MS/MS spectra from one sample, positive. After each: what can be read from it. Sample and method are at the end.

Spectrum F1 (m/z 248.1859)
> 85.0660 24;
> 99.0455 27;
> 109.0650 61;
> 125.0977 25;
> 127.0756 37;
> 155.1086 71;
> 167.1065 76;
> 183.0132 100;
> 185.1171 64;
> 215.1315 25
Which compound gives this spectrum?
Likely formula C12H22O4 ([M+NH4]+, ion C12H26NO4+). Eluted at 0.8 min.

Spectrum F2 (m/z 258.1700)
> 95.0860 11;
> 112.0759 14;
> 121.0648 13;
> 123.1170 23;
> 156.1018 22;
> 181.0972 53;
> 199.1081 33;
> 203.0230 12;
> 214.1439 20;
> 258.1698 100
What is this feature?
Ion formula probably C13H24NO4+. This scan alone may not settle the call. Eluted at 0.9 min.

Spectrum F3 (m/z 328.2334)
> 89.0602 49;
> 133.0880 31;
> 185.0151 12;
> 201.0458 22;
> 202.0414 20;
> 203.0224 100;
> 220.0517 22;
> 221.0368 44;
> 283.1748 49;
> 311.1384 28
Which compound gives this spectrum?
Ion formula probably C14H34NO7+. This scan alone may not settle the call. Much of the strong signal is not assigned to this ion. Eluted at 0.9 min.

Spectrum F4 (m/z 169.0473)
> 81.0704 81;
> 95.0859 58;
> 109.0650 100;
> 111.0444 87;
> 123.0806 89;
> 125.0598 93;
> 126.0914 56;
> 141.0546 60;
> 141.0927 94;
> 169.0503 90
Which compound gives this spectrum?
No formula scored well. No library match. Eluted at 0.9 min.

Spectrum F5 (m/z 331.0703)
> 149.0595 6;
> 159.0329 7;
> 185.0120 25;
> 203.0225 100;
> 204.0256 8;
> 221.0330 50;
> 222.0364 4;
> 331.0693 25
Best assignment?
Losses from the precursor: C6H10O4 to 185.0120. Ranked ion formulas (unconfirmed): C11H15N4O6S+ (83% of fragment height). The first would be C11H14N4O6S as [M+H]+. If C11H15N4O6S+: fragments: 185.0120 C4H9O6S+, 159.0329 C4H7N4OS+, 149.0595 C9H9O2+. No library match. Eluted at 0.9 min.

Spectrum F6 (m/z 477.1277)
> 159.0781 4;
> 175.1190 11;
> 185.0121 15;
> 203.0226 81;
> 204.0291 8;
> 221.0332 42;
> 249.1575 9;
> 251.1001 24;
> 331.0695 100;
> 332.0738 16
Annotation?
Likely metal adduct ion. Eluted at 0.9 min.

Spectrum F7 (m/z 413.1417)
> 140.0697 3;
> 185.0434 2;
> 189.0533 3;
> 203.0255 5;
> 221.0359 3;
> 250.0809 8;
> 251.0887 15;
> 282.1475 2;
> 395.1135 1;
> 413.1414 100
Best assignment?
Likely formula C17H26O10 ([M+Na]+, ion C17H26NaO10+). Eluted at 0.9 min.
Candidates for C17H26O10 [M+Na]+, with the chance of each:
COc1cc(CC(O)CO)cc(OC)c1OC1OC(CO)C(O)C(O)C1O, p=0.50
other, p=0.50
Peak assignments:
413.1414 C17H26NaO10+ (precursor)
282.1475 C15H22O5+•
251.0887 C11H16NaO5+
250.0809 C11H15NaO5+•
189.0533 C9H10NaO3+
185.0434 C6H10NaO5+

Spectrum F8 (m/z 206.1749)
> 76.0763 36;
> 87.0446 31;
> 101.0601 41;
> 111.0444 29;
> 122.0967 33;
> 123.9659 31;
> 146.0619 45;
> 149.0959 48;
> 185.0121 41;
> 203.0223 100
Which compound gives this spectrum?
Ion formula probably C10H24NO3+. Much of the strong signal is not assigned to this ion. Eluted at 0.9 min.

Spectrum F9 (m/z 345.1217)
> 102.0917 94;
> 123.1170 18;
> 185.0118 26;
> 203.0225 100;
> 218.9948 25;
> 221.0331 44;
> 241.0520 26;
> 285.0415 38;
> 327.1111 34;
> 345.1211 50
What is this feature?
Losses from the precursor: H2O to 327.1111. Low-mass fragments fit 123.1170 C9H15+, 102.0917 C5H12NO+. No formula scored well. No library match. Eluted at 0.9 min.

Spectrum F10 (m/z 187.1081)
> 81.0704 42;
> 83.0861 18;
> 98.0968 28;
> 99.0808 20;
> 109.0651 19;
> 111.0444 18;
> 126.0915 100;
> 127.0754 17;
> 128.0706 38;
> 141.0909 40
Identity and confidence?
Likely formula C8H14N2O3 ([M+H]+, ion C8H15N2O3+). Eluted at 0.9 min.
Peak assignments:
128.0706 C6H10NO2+ (C2H5NO lost)
127.0754 C7H11O2+ (CH4N2O lost)
126.0915 C7H12NO+ (CH3NO2 lost)
111.0444 C6H7O2+ (C2H8N2O lost)
109.0651 C7H9O+ (CH6N2O2 lost)
99.0808 C6H11O+ (C2H4N2O2 lost)
98.0968 C6H12N+ (C2H3NO3 lost)
83.0861 C6H11+
81.0704 C6H9+

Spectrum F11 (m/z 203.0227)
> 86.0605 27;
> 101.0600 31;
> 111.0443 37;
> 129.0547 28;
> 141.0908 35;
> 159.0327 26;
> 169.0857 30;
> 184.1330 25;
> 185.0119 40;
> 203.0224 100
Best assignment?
Losses from the precursor: H2O to 185.0119, CO2 to 159.0327. Low-mass fragments fit 111.0443 C6H7O2+, 86.0605 C4H8NO+. No formula scored well. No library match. Eluted at 0.9 min.

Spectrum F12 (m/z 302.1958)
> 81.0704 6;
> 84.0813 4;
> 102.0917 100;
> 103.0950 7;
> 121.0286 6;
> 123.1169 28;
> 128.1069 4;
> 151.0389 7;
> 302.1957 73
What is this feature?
Likely CC1(C)CC(OC(=O)CCC(=O)O)CC(C)(C)N1CCO (C15H27NO5, [M+H]+). Eluted at 0.9 min.
Candidates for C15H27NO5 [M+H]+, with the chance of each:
CC1(C)CC(OC(=O)CCC(=O)O)CC(C)(C)N1CCO, p=0.71
other, p=0.29
Peak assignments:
302.1957 C15H28NO5+ (precursor)
151.0389 C8H7O3+
128.1069 C7H14NO+
123.1169 C9H15+
121.0286 C7H5O2+
102.0917 C5H12NO+
84.0813 C5H10N+ tetrahydropyridinium (piperidine type)
81.0704 C6H9+

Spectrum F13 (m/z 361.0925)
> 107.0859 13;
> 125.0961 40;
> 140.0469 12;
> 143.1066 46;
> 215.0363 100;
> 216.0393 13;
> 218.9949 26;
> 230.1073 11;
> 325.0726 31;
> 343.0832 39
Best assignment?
Losses from the precursor: H2O to 343.0832, 2 H2O to 325.0726, C6H10O4 to 215.0363. Low-mass fragments fit 107.0859 C8H11+. No formula scored well. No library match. Eluted at 0.9 min.

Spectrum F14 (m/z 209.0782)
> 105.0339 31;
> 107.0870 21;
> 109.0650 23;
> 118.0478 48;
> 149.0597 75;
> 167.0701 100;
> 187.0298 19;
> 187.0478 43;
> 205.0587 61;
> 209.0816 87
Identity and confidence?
Ion formula probably C11H13O4+. Eluted at 1.0 min.
Peak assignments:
209.0816 C11H13O4+ (precursor)
167.0701 C9H11O3+ (C2H2O lost)
149.0597 C9H9O2+ (C2H4O2 lost)
109.0650 C7H9O+
105.0339 C7H5O+

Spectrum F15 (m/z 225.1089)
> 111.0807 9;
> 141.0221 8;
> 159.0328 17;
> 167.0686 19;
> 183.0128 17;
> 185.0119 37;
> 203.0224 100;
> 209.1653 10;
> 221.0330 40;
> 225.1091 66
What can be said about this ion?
Likely formula C10H18O4 ([M+Na]+, ion C10H18NaO4+). Much of the strong signal is not assigned to this ion. Eluted at 1.0 min.

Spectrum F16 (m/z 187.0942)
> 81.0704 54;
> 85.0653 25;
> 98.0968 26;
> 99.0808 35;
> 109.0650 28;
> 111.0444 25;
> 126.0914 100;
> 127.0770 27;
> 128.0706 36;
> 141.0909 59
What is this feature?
Likely formula C9H14O4 ([M+H]+, ion C9H15O4+). Eluted at 1.0 min.
Peak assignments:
141.0909 C8H13O2+ (CH2O2 lost)
111.0444 C6H7O2+ (C3H8O2 lost)
109.0650 C7H9O+ (C2H6O3 lost)
99.0808 C6H11O+ (C3H4O3 lost)
85.0653 C5H9O+
81.0704 C6H9+

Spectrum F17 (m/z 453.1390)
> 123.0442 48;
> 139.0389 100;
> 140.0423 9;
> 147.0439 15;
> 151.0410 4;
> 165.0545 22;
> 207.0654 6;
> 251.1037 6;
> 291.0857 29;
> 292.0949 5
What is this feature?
Tentatively Catechin 7-O-glucopyranoside, OCC1OC(Oc2cc(O)c3c(c2)OC(c2ccc(O)c(O)c2)C(O)C3)C(O)C(O)C1O or a related isomer (C21H24O11, [M+H]+). Likely class: Flavonoids. Eluted at 1.0 min.
Candidates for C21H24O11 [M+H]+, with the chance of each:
Catechin 7-O-glucopyranoside, OCC1OC(Oc2cc(O)c3c(c2)OC(c2ccc(O)c(O)c2)C(O)C3)C(O)C(O)C1O, p=0.50
Catechin-5-O-glucoside, OCC1OC(Oc2cc(O)cc3c2CC(O)C(c2ccc(O)c(O)c2)O3)C(O)C(O)C1O, p=0.17
Catechin 4'-O-glucopyranoside, OCC1OC(Oc2ccc(C3Oc4cc(O)cc(O)c4CC3O)cc2O)C(O)C(O)C1O, p=0.07
Catechin 3'-glucoside, OCC1OC(Oc2cc(C3Oc4cc(O)cc(O)c4CC3O)ccc2O)C(O)C(O)C1O, p=0.05
other, p=0.21
Peak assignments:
291.0857 C15H15O6+
207.0654 C11H11O4+
165.0545 C9H9O3+
147.0439 C9H7O2+
139.0389 C7H7O3+
123.0442 C7H7O2+

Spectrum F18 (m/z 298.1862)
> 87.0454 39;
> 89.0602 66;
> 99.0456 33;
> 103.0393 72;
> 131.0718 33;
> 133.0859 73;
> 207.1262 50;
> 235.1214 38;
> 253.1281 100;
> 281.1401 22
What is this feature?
Ion formula probably C12H28NO7+. Eluted at 1.0 min.
Peak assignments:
253.1281 C10H21O7+ (C2H7N lost)
207.1262 C12H17NO2+•
133.0859 C6H13O3+
103.0393 C4H7O3+
89.0602 C4H9O2+

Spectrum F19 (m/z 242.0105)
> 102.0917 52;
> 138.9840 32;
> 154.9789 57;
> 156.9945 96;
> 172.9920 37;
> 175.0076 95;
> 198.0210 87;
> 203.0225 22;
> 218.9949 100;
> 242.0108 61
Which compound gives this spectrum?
Probably not a sample metabolite as such: iron adduct ion, FeC8H12NO4+. Eluted at 1.0 min.

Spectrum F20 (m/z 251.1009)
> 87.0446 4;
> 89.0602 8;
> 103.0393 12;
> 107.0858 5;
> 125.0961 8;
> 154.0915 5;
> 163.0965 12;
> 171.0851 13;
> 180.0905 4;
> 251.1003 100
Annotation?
Ion formula probably C10H16N2NaO4+. This scan alone may not settle the call. Eluted at 1.0 min.
Candidates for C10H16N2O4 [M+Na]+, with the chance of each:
3-(3,6-dioxo-5-propan-2-ylpiperazin-2-yl)propanoic acid, CC(C)C1NC(=O)C(CCC(=O)O)NC1=O, p=0.20
other, p=0.80
Peak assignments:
251.1003 C10H16N2NaO4+ (precursor)
180.0905 C9H12N2O2+•
163.0965 C7H15O4+ (C3HN2Na lost)
107.0858 C8H11+
103.0393 C4H7O3+
89.0602 C4H9O2+
87.0446 C4H7O2+

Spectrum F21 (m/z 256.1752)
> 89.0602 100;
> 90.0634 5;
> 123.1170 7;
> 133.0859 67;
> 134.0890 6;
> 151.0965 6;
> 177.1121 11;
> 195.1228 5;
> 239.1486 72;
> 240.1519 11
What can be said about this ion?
Likely pentaethylene glycol, OCCOCCOCCOCCOCCO (C10H22O6, [M+NH4]+). Eluted at 1.0 min.
Candidates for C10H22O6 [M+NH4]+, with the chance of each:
pentaethylene glycol, OCCOCCOCCOCCOCCO, p=0.89
other, p=0.11
Peak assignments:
239.1486 C10H23O6+ (NH3 lost)
195.1228 C8H19O5+ (*OCCOCCOCCOCCO)
177.1121 C8H17O4+ (*CCOCCOCCOCCO)
151.0965 C6H15O4+ (*OCCOCCOCCO)
133.0859 C6H13O3+ (*CCOCCOCCO)
123.1170 C9H15+
89.0602 C4H9O2+ (*CCOCCO)

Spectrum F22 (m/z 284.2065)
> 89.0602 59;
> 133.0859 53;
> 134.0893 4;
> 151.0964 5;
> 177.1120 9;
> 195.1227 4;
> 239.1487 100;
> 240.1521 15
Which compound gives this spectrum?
[M+NH4]+ of C12H26O6; best candidate, uncertain: 3,6,9,12,15-Pentaoxaheptadecan-1-ol, CCOCCOCCOCCOCCOCCO. Eluted at 1.0 min.
Candidates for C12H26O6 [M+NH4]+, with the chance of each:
3,6,9,12,15-Pentaoxaheptadecan-1-ol, CCOCCOCCOCCOCCOCCO, p=0.55
other, p=0.45
Peak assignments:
239.1487 C10H23O6+ (C2H7N lost)
195.1227 C8H19O5+ (C4H11NO lost)
151.0964 C6H15O4+
133.0859 C6H13O3+
89.0602 C4H9O2+

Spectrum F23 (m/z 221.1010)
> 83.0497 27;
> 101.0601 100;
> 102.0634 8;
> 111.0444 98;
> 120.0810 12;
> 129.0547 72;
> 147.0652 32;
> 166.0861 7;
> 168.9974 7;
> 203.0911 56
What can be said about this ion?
Losses from the precursor: H2O to 203.0911. Ranked ion formulas (unconfirmed): C9H17O6+ (66% of fragment height). The first would be C9H16O6 as [M+H]+. If C9H17O6+: assigned ions: 203.0911 C9H15O5+, 147.0652 C6H11O4+, 129.0547 C6H9O3+, 111.0444 C6H7O2+, 101.0601 C5H9O2+, 83.0497 C5H7O+. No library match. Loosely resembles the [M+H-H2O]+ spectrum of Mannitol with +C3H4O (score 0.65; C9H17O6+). Eluted at 1.0 min.

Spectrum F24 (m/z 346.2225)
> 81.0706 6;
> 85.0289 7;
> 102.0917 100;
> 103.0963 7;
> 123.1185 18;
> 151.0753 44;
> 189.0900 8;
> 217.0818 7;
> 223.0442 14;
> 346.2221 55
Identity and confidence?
Likely formula C17H31NO6 ([M+H]+, ion C17H32NO6+). This scan alone may not settle the call. Eluted at 1.0 min.
Candidates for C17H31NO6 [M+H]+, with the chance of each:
CC1(C)CC(OC(=O)CCC(=O)OCCO)CC(C)(C)N1CCO (in silico), p=0.14
CC1(C)CC(OCCOC(=O)CCC(=O)O)CC(C)(C)N1CCO (in silico), p=0.05
other, p=0.81
Peak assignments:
346.2221 C17H32NO6+ (precursor)
151.0753 C9H11O2+
102.0917 C5H12NO+
85.0289 C4H5O2+
81.0706 C6H9+

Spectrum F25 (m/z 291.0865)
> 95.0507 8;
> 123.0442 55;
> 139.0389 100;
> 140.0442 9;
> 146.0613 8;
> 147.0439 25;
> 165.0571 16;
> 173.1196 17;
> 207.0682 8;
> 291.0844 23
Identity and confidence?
Tentatively epicatechin, Oc1cc(O)c2c(c1)OC(c1ccc(O)c(O)c1)C(O)C2 or a related isomer (C15H14O6, [M+H]+). This scan alone may not settle the call. Eluted at 1.0 min.
Candidates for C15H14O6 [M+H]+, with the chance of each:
epicatechin, Oc1cc(O)c2c(c1)OC(c1ccc(O)c(O)c1)C(O)C2, p=0.31
3`,4,4`,5,7-Pentahydroxyflavan, Oc1cc(O)c2c(c1)OC(c1ccc(O)c(O)c1)CC2O, p=0.05
other, p=0.64
Peak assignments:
291.0844 C15H15O6+ (precursor)
147.0439 C9H7O2+
139.0389 C7H7O3+
123.0442 C7H7O2+

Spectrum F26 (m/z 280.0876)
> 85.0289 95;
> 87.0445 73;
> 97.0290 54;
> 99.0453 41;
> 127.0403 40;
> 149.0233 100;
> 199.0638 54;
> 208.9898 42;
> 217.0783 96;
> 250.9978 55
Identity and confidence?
No formula scored well. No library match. Eluted at 1.0 min.

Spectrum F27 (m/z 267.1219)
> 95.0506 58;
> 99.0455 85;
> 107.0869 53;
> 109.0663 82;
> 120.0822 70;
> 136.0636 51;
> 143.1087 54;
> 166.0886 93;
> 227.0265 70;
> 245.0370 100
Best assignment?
No formula scored well. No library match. Eluted at 1.1 min.

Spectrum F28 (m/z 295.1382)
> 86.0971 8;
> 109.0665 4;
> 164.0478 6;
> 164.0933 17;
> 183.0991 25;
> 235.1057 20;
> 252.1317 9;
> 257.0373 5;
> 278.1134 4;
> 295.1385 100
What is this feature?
Losses from the precursor: NH3 to 278.1134. Low-mass fragments fit 164.0933 C7H10N5+, 86.0971 C5H12N+. No formula scored well. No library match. Eluted at 1.1 min.

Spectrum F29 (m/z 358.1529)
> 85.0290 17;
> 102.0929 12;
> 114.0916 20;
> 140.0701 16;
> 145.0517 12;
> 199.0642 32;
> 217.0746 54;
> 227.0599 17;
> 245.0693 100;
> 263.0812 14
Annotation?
Low-mass fragments fit 114.0916 C6H12NO+, 85.0290 C4H5O2+. No formula scored well. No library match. Eluted at 1.1 min.

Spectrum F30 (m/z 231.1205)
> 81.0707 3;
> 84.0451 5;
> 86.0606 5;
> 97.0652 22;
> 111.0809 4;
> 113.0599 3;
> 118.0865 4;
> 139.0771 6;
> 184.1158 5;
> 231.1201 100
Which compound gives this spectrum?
Ion formula probably C9H20NaO5+. This ion alone may not settle the call. Eluted at 1.1 min.

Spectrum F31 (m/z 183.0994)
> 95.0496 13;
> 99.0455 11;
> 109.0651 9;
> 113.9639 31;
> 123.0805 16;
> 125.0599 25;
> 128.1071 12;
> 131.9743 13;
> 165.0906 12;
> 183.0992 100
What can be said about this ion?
Low-mass fragments fit 125.0599 C7H9O2+, 109.0651 C7H9O+. No formula scored well. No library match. Eluted at 1.1 min.

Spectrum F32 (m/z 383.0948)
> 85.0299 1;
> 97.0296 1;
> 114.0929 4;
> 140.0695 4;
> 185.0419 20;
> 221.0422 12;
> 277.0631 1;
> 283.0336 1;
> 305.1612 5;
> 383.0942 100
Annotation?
Likely formula C15H20O10 ([M+Na]+, ion C15H20NaO10+). This scan alone may not settle the call. Eluted at 1.1 min.
Peak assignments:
383.0942 C15H20NaO10+ (precursor)
221.0422 C9H10NaO5+
185.0419 C6H10NaO5+
97.0296 C5H5O2+

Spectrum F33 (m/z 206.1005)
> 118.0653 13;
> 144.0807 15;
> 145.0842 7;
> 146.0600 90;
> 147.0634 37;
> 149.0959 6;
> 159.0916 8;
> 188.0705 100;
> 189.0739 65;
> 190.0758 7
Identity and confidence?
Likely Tryptophan, NC(Cc1c[nH]c2ccccc12)C(=O)O (C11H12N2O2, [M+H]+). Likely class: Indoles and derivatives. What was isolated is the M+1 isotope of that ion. Eluted at 1.1 min.

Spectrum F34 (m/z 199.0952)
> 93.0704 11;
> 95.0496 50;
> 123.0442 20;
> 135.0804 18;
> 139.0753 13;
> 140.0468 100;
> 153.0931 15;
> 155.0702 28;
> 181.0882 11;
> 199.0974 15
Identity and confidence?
Losses from the precursor: C2H4O2 to 139.0753. Low-mass fragments fit 123.0442 C7H7O2+, 95.0496 C6H7O+, 93.0704 C7H9+. No formula scored well. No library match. Eluted at 1.1 min.

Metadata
Source given for the study: environmental samples
Mass spectrometer: Q-Exactive
Preparation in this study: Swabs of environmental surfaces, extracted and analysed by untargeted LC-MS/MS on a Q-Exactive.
Material: environmental swab
Setting: human habitat
Study: MS Human Habitat Group 2
Keywords: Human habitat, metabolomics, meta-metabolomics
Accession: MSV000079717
